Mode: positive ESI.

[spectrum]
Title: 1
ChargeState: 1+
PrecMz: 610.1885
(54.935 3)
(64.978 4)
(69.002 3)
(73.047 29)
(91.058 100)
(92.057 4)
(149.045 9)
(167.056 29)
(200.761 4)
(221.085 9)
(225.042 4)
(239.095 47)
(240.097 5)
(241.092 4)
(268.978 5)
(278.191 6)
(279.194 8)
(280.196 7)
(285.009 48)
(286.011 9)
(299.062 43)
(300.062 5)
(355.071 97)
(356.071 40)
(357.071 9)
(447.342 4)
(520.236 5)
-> Likely siloxane background ion. Elutes at 3.7 min.

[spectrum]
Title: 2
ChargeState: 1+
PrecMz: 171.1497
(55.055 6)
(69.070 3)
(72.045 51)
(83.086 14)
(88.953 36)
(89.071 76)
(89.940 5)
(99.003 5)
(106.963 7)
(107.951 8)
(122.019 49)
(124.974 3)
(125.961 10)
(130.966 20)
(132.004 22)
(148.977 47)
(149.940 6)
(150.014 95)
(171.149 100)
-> Ion formula probably C9H19N2O+. A better scan would help confirm this. Much of the strong signal is not assigned to this ion. Elutes at 3.8 min.

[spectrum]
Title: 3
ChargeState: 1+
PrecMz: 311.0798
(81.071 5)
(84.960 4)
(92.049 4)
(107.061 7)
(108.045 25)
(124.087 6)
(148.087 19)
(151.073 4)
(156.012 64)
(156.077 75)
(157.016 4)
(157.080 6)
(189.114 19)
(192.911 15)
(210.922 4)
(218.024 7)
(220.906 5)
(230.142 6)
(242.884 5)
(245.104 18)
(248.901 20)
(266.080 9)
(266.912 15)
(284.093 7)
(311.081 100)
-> [M+H]+ of C12H14N4O4S; a weak lead is Sulfadimethoxine, COc1cc(NS(=O)(=O)c2ccc(N)cc2)nc(OC)n1 or something close to it. Likely class: Benzene and substituted derivatives. Elutes at 3.8 min.
Possible structures for C12H14N4O4S [M+H]+ (probability): Sulfadimethoxine, COc1cc(NS(=O)(=O)c2ccc(N)cc2)nc(OC)n1 (0.27) | sulphamoprine, COc1cc(OC)nc(NS(=O)(=O)c2ccc(N)cc2)n1 (0.26) | Sulfadoxine, COc1ncnc(NS(=O)(=O)c2ccc(N)cc2)c1OC (0.09) | not listed (0.38)

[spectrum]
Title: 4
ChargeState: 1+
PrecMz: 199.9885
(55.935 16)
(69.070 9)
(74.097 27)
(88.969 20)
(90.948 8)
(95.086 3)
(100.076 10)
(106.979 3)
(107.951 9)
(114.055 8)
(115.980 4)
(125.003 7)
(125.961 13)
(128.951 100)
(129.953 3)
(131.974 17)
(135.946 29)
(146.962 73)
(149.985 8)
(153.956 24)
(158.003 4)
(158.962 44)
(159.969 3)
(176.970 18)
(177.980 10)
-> Likely inorganic or metal-containing ion. Elutes at 3.8 min.

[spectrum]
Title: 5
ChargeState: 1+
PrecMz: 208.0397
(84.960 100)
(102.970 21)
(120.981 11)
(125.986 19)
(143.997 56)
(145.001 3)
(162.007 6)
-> Probably not a sample metabolite as such: calcium adduct ion, CaC7H10N3O2+. Elutes at 3.9 min.

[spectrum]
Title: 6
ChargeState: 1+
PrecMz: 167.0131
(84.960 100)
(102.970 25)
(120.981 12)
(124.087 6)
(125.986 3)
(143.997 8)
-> Likely inorganic or metal-containing ion. Elutes at 3.9 min.

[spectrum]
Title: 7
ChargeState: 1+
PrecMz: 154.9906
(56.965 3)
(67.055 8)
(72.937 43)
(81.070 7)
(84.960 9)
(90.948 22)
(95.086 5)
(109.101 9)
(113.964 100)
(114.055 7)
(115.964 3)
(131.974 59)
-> Likely inorganic or metal-containing ion. Elutes at 3.9 min.

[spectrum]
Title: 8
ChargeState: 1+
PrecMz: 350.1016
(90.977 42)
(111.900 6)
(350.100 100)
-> Ion formula probably C18H17NNaO5+. A better scan would help confirm this. Elutes at 3.9 min.

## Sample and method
Acquired on: Q Exactive
Study design: Metabolic profiling of a molecule named 94NPD1 related to kulomo, from the sea hare-like mollusc Philinopsis speciosa. The run set holds one sample together with blanks and a standard mix.
Preparation in this study: C18 reversed-phase UHPLC, Thermo Q Exactive, positive mode LC-MS/MS.
Sample: material: standard mix; method: C18 RP UHPLC, positive LC-MS/MS, Q Exactive; run type: standard
Dataset: Kulomo-related molecule 94NPD1
